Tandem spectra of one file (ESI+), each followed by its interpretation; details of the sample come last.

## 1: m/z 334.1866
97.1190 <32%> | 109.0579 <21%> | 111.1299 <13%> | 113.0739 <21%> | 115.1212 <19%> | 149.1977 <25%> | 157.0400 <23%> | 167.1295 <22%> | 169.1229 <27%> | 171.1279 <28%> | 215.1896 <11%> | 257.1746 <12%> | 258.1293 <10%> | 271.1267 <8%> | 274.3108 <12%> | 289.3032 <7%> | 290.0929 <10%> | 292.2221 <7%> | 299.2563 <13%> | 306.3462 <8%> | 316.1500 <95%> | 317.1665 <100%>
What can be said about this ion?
Ion formula C15H28NO7+; adduct and structure open. This scan alone may not settle the call. Elutes at 385 s.

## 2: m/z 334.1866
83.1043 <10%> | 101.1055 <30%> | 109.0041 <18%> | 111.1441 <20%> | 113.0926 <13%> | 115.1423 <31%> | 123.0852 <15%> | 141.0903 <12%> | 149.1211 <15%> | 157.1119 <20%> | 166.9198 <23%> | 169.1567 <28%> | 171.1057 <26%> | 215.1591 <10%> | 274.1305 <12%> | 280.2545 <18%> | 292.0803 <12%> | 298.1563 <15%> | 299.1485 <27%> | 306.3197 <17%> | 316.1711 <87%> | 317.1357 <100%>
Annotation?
Tentative composition C15H28NO7+. This scan alone may not settle the call. Elutes at 394 s.

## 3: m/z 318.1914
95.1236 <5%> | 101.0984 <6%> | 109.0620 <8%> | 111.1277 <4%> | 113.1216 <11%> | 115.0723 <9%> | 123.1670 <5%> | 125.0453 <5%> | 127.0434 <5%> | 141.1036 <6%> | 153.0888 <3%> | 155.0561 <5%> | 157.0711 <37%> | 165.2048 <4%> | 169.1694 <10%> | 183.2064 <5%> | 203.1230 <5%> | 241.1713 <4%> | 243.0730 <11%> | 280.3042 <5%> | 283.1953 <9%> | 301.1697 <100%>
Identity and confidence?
Ion formula C15H28NO6+; adduct and structure open. This scan alone may not settle the call. Much of the strong signal is not assigned to this ion. Elutes at 394 s.

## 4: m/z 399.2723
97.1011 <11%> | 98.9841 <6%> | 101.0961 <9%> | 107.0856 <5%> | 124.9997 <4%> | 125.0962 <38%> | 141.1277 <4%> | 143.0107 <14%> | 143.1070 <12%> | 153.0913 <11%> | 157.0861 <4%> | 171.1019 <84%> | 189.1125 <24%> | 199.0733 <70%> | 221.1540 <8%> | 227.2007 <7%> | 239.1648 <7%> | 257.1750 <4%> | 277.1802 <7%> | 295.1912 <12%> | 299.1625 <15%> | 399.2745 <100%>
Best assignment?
By mass alone: 171.1019 C9H15O3+, 143.1070 C8H15O2+, 141.1277 C9H17O+, 125.0962 C8H13O+, 107.0856 C8H11+, 97.1011 C7H13+. Formula candidates: C20H40NaO6+ 0.12. Elutes at 394 s.

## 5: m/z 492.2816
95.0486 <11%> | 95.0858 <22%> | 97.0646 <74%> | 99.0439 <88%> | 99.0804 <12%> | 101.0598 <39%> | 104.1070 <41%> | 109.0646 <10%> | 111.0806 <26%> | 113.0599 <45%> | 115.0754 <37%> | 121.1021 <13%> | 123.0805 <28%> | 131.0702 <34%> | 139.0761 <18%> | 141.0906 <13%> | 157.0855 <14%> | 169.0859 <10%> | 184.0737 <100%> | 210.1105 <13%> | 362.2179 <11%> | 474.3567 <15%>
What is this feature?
By mass alone: 139.0761 C8H11O2+, 123.0805 C8H11O+, 121.1021 C9H13+, 113.0599 C6H9O2+, 111.0806 C7H11O+, 104.1070 C5H14NO+, 95.0858 C7H11+. Commonly read as 104.1070 (choline), though other structures fit. Elutes at 395 s.

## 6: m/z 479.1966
117.0100 <52%> | 127.0156 <48%> = C2H8O4P+ | 147.0208 <40%> = C5H8O3P+ | 159.0209 <4%> = C6H8O3P+ | 161.0364 <2%> | 165.0313 <7%> = C5H10O4P+ | 172.9767 <2%> | 179.0471 <29%> = C6H12O4P+ | 188.9713 <3%> | 195.0420 <10%> = C6H12O5P+ | 206.9822 <5%> = C2H9O7P2+ | 209.0577 <23%> = C7H14O5P+ | 211.0522 <10%> = C10H12O3P+ | 215.0835 <3%> | 227.0684 <11%> | 243.0186 <26%> = C6H13O6P2+ | 267.1148 <3%> | 273.0293 <100%> = C7H15O7P2+ | 297.1250 <2%> | 323.1774 <12%> = C18H28O3P+ loss of C3H9O5P | 353.1883 <19%> = C19H30O4P+ loss of C2H7O4P | 479.1958 <17%> = C21H37O8P2+ precursor
Identity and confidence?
Likely formula C21H36O8P2 ([M+H]+, ion C21H37O8P2+). Elutes at 397 s.
Structure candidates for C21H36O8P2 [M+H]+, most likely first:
COP(=O)(OC)OCC1(CO)COP(Oc2ccc(C(C)(C)C)cc2C(C)(C)C)OC1 (in silico) (0.13)
other (0.87)

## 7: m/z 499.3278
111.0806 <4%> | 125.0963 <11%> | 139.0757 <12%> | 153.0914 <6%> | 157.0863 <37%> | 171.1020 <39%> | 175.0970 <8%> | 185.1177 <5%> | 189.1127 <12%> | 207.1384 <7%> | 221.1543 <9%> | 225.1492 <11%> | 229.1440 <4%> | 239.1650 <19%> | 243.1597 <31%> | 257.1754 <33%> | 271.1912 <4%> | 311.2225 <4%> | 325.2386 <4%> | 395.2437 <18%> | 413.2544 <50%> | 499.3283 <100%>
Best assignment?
Formula candidates: C27H47O8+ 0.81; C28H43N4O4+ 0.14. Assuming C27H47O8+: main product ions: 413.2544 C22H37O7+, 395.2437 C22H35O6+, 325.2386 C19H33O4+, 311.2225 C18H31O4+, 271.1912 C15H27O4+, 257.1754 C14H25O4+, 243.1597 C13H23O4+, 239.1650 C14H23O3+, 229.1440 C12H21O4+, 225.1492 C13H21O3+, 221.1543 C14H21O2+, 207.1384 C13H19O2+, 189.1127 C9H17O4+, 185.1177 C10H17O3+, 175.0970 C8H15O4+, 171.1020 C9H15O3+, 157.0863 C8H13O3+, 153.0914 C9H13O2+, 139.0757 C8H11O2+, 125.0963 C8H13O+, 111.0806 C7H11O+. Elutes at 402 s.

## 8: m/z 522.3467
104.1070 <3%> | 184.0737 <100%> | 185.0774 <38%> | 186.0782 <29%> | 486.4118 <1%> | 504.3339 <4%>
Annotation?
Likely the lipid LPC 18:2 (C26H50NO7P, [M+H]+). What was isolated is the M+2 isotope of that ion. Elutes at 403 s.

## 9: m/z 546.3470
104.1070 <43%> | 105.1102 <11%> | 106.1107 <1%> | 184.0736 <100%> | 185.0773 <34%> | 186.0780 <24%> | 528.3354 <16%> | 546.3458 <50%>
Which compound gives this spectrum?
Tentative composition C28H51NO7P+. What was isolated is the M+2 isotope of that ion. Elutes at 404 s.

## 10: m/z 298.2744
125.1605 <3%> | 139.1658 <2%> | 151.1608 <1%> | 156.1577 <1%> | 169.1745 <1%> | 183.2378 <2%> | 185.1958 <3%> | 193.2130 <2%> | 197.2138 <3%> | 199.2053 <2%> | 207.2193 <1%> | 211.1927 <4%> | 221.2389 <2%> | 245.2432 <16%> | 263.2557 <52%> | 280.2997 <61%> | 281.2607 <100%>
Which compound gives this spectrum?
Ion formula C18H36NO2+; adduct and structure open. This scan alone may not settle the call. Much of the strong signal is not assigned to this ion. Elutes at 405 s.

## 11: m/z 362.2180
95.0484 <11%> = C6H7O+ | 95.0855 <20%> = C7H11+ | 97.0646 <89%> = C6H9O+ | 99.0438 <100%> = C5H7O2+ | 99.0799 <13%> = C6H11O+ | 101.0596 <46%> = C5H9O2+ | 109.1009 <16%> = C8H13+ | 111.0808 <26%> = C7H11O+ | 113.0598 <69%> = C6H9O2+ | 114.1307 <11%> | 115.0752 <44%> = C6H11O2+ | 121.1001 <17%> | 123.0804 <34%> = C8H11O+ | 128.0874 <11%> | 131.0704 <25%> = C6H11O3+ | 131.1520 <10%> | 132.1387 <18%> | 141.0910 <24%> = C8H13O2+ | 157.0857 <19%> = C8H13O3+ | 167.0610 <11%> | 175.1470 <11%> | 343.7896 <13%>
What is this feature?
Likely formula C17H28O7 ([M+NH4]+, ion C17H32NO7+). Elutes at 409 s.

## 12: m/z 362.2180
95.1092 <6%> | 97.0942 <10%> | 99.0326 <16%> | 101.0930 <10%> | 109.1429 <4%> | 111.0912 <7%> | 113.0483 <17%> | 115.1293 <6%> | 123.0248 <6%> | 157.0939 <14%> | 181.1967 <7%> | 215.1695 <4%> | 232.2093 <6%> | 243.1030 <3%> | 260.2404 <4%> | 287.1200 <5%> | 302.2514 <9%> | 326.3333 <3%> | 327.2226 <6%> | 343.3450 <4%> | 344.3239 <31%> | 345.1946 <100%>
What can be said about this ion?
Ion formula C17H32NO7+; adduct and structure open. This scan alone may not settle the call. Elutes at 409 s.

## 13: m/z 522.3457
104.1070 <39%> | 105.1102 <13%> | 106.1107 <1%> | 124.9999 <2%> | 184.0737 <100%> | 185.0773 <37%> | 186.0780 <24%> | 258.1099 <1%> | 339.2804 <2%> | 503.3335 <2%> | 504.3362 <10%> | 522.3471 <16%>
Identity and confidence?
A weak lead: LPC 18:2, C26H50NO7P, [M+H]+. What was isolated is the M+2 isotope of that ion. Elutes at 411 s.

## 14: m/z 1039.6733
104.1071 <57%> = C5H14NO+ | 105.1103 <1%> | 125.0001 <2%> | 184.0738 <100%> = C5H15NO4P+ | 185.0775 <3%> | 258.1109 <3%> | 337.2748 <2%> | 502.3306 <18%> | 503.3344 <3%> | 520.3411 <96%> | 521.3439 <17%> | 534.3577 <1%>
Best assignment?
Tentative composition C52H101N2O14P2+. Elutes at 412 s.

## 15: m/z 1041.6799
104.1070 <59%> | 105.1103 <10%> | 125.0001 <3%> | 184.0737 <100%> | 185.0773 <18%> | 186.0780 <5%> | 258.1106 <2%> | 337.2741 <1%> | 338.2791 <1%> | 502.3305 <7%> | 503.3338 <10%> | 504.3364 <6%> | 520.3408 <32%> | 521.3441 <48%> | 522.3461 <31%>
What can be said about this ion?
Tentative composition C52H101N2O14P2+. What was isolated is the M+2 isotope of that ion. Elutes at 416 s.

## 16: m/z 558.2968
104.1070 <100%> = C5H14NO+ | 133.0862 <8%> | 134.0899 <3%> | 162.9556 <2%> | 177.1127 <2%> | 201.1126 <2%> | 283.2649 <2%> | 319.1949 <9%> | 439.1998 <1%> | 443.1879 <5%> | 455.1885 <4%> | 499.2224 <32%> = C23H41KO7P+ loss of C3H9N | 502.2618 <5%> | 558.2897 <14%> = C26H50KNO7P+ precursor
Identity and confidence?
A weak lead: LPC 18:2, C26H50NO7P, [M+K]+. This ion alone may not settle the call. Elutes at 419 s.

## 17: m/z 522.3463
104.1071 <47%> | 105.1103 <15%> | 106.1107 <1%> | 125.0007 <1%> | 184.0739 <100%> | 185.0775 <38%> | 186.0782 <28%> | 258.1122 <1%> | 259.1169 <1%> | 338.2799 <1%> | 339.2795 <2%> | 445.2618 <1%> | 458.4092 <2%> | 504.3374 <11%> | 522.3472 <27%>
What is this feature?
A weak lead: LPC 18:2, C26H50NO7P, [M+H]+. What was isolated is the M+2 isotope of that ion. Elutes at 420 s.

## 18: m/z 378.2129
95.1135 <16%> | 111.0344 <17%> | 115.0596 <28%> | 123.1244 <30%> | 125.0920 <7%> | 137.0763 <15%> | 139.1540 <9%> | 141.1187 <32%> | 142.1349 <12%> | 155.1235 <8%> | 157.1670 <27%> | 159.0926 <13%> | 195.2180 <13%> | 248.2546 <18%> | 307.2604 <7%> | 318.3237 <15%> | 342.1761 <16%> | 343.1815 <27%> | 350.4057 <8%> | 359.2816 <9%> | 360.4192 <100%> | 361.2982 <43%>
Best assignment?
Tentative composition C17H32NO8+. This scan alone may not settle the call. Elutes at 421 s.

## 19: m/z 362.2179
93.0698 <15%> = C7H9+ | 95.0854 <26%> = C7H11+ | 97.0646 <88%> = C6H9O+ | 99.0440 <100%> = C5H7O2+ | 101.0596 <53%> = C5H9O2+ | 109.1013 <23%> = C8H13+ | 110.9060 <13%> | 111.0805 <44%> = C7H11O+ | 113.0598 <67%> = C6H9O2+ | 115.0752 <57%> = C6H11O2+ | 121.1018 <12%> = C9H13+ | 123.0806 <37%> = C8H11O+ | 123.1170 <12%> = C9H15+ | 129.0176 <13%> = C5H5O4+ | 129.9040 <10%> | 131.0703 <26%> = C6H11O3+ | 139.0759 <12%> = C8H11O2+ | 157.0859 <38%> = C8H13O3+ | 157.8879 <11%> | 233.8896 <13%> | 243.1605 <14%> = C13H23O4+ loss of C4H9NO3 | 339.6587 <13%>
What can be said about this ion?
Likely formula C17H28O7 ([M+NH4]+, ion C17H32NO7+). Elutes at 421 s.

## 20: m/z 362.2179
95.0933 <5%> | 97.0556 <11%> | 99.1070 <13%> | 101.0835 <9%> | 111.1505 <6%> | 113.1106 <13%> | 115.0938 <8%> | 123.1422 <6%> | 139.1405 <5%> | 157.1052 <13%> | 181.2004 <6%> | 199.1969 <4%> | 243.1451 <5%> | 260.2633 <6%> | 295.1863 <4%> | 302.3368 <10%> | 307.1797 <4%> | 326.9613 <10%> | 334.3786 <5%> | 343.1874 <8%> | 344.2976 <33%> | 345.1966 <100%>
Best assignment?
Ion formula C17H32NO7+; adduct and structure open. This scan alone may not settle the call. Elutes at 422 s.

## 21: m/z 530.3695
125.0963 <3%> | 153.0912 <1%> | 171.1017 <13%> = C9H15O3+ | 189.1125 <4%> = C9H17O4+ | 221.1540 <3%> | 239.1645 <6%> = C14H23O3+ | 257.1750 <17%> = C14H25O4+ | 325.2372 <2%> | 409.2595 <4%> | 427.2697 <24%> = C23H39O7+ loss of C5H13NO | 477.3197 <1%> | 513.3428 <100%> = C28H49O8+ loss of NH3
Which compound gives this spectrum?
Likely formula C28H48O8 ([M+NH4]+, ion C28H52NO8+). Elutes at 422 s.
Structure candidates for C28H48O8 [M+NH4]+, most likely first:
CC1(C)COC(=O)CCCCCCCC(=O)OCC(C)(C)COC(=O)CCCCCCCC(=O)OC1 (in silico) (0.14)
other (0.86)

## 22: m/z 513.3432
93.0698 <1%> | 97.1011 <8%> = C7H13+ | 107.0856 <3%> = C8H11+ | 109.1013 <1%> | 125.0963 <26%> = C8H13O+ | 135.0808 <3%> | 143.1070 <4%> = C8H15O2+ | 153.0914 <13%> = C9H13O2+ | 171.1019 <82%> = C9H15O3+ | 185.1330 <1%> | 189.1125 <25%> = C9H17O4+ | 221.1541 <21%> = C14H21O2+ | 239.1648 <36%> = C14H23O3+ | 257.1752 <75%> = C14H25O4+ | 305.1751 <3%> | 323.1860 <3%> = C18H27O5+ loss of C10H22O3 | 325.2381 <10%> = C19H33O4+ loss of C9H16O4 | 409.2593 <23%> = C23H37O6+ loss of C5H12O2 | 427.2700 <57%> = C23H39O7+ loss of C5H10O | 477.3230 <2%> | 495.3315 <2%> | 513.3434 <100%> = C28H49O8+ precursor
Identity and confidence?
Tentative composition C28H49O8+. Elutes at 423 s.

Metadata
Source: Homo sapiens
Mass spectrometer: LTQ Velos ETD
Material: blood plasma
Clinical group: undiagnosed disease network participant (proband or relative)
Method: LC-MS/MS lipidomics positive mode
Title: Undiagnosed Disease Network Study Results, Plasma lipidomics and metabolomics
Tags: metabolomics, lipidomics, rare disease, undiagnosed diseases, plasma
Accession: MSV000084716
